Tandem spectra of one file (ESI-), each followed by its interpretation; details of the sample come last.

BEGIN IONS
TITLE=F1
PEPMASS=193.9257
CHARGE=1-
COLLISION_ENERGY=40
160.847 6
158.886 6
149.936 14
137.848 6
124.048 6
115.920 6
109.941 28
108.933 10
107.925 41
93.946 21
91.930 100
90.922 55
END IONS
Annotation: Likely inorganic or metal-containing ion. Estimated probability 0.80. Observed at 344 s.

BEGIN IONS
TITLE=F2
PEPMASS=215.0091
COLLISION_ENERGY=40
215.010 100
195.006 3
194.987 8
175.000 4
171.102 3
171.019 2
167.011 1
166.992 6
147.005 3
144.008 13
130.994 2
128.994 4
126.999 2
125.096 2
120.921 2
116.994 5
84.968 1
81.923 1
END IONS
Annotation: Precursor loses CO2 to 171.019. No confident formula. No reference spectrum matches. Observed at 348 s.

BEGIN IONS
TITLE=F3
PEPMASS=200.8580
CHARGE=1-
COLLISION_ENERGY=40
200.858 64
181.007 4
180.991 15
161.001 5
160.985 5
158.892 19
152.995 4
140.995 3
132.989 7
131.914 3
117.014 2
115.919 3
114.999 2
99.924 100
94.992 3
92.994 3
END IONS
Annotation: Likely inorganic or metal-containing ion. Estimated probability 0.80. Observed at 350 s.

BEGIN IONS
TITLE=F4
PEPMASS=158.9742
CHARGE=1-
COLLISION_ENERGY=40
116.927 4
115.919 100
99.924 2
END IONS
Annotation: Likely inorganic or metal-containing ion. Estimated probability 0.80. Observed at 356 s.

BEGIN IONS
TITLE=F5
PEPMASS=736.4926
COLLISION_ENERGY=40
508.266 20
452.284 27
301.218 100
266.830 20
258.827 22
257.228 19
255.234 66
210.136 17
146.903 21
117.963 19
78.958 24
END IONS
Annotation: Ion formula C41H71NO8P-; adduct and structure open. This scan alone may not settle the call. Observed at 382 s.

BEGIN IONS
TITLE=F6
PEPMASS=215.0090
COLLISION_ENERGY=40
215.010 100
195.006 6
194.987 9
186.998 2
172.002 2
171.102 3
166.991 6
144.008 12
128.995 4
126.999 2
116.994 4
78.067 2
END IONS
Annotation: Precursor loses HNCO to 172.002. No confident formula. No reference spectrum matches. Observed at 385 s.

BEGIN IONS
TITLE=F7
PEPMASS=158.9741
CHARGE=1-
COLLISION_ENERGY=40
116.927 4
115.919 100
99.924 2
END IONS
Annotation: Likely inorganic or metal-containing ion. Estimated probability 0.80. Observed at 387 s.

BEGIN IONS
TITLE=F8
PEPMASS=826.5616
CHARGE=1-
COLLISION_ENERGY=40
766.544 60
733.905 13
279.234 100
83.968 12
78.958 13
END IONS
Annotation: Probably PC 36:4, C44H80NO8P, as [M+HCOO]-. Estimated probability 0.82. Observed at 390 s.

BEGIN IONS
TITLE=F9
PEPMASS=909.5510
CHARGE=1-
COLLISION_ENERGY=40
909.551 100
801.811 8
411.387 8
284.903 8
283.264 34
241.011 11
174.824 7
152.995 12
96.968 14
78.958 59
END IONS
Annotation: Ion formula probably C49H82O13P-. This scan alone may not settle the call. Observed at 395 s.

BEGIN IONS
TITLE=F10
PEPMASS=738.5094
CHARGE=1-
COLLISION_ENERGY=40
738.511 15 C41H73NO8P- (precursor)
528.555 5
323.811 5
281.249 18 C18H33O2-
279.264 6
279.233 100 C18H31O2-
277.217 16 C18H29O2-
213.898 4
78.957 13
69.020 4
58.070 4
END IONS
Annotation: Ion C41H73NO8P-, likely [M-H]- of C41H74NO8P; structure open. Class: Glycerophospholipids. Estimated probability 0.93. Observed at 397 s.
Possible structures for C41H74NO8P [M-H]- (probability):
- LNAPE 18:2/N-18:2, CCCCCC=CCC=CCCCCCCCC(=O)NCCOP(=O)(O)OCC(O)COC(=O)CCCCCCCC=CCC=CCCCCC 30%
- other 70%

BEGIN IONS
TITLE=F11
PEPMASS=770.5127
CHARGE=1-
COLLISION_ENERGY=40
770.517 41 C45H73NO7P- (precursor)
645.192 20
523.283 19 C28H44O7P-
465.385 23
460.282 23 C23H43NO6P-
376.196 19
327.234 100 C22H31O2-
283.243 41 C21H31-
281.228 33 C21H29-
261.966 20
160.095 17
148.011 24
119.019 21
78.958 44
END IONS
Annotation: Probably PE O-40:9, C45H74NO7P, as [M-H]-. Estimated probability 0.73. Observed at 413 s.

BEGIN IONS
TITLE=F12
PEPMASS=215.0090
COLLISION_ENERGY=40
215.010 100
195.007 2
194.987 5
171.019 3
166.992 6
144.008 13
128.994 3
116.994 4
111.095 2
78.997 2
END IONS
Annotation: Likely metal adduct ion. Estimated probability 0.53. Observed at 415 s.

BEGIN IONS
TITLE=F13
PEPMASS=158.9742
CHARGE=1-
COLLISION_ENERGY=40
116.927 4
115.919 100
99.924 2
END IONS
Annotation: Likely inorganic or metal-containing ion. Estimated probability 0.80. Observed at 418 s.

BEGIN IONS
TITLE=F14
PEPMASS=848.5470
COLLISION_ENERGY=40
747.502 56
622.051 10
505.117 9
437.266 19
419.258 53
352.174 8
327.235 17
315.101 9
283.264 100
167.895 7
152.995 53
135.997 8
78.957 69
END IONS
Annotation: Ion C47H79NO10P-, likely [M-H]- of C47H80NO10P; structure open. Observed at 419 s.

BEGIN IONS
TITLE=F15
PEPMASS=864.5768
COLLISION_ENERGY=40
864.581 9 C48H83NO10P- (precursor)
846.426 9
804.554 77 C46H79NO8P-
804.409 11
656.505 6
519.201 6
494.326 9
327.234 79
283.243 13 C21H31-
269.249 58 C17H33O2-
256.237 12
255.233 22 C16H31O2-
197.894 12
196.894 19
179.892 8
152.995 13 C3H6O5P-
141.959 7
116.928 5
115.920 7
100.924 7
99.925 20
96.968 6
78.957 100
76.901 5
74.880 4
END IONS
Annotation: Ion formula C48H83NO10P-; adduct and structure open. Class: Glycerophospholipids. Estimated probability 0.99. The spectrum may be mixed. Observed at 424 s.

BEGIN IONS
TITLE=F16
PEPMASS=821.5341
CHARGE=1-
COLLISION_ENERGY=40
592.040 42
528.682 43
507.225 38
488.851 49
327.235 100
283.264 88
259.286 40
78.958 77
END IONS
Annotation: Ion formula C46H78O10P-; adduct and structure open. Observed at 428 s.

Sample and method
Source: Mus musculus
Instrument: Thermo Q Exactive Plus Orbitrap
Preparation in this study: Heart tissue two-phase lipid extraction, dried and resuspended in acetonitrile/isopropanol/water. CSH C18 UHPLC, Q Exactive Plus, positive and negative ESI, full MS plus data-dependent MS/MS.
Treatment: sham surgery (control)
Material: heart
Time: 2 weeks post-surgery
Genotype: Fgf21 floxed control (wild type)
Method: negative ion mode, reversed phase C18
Title: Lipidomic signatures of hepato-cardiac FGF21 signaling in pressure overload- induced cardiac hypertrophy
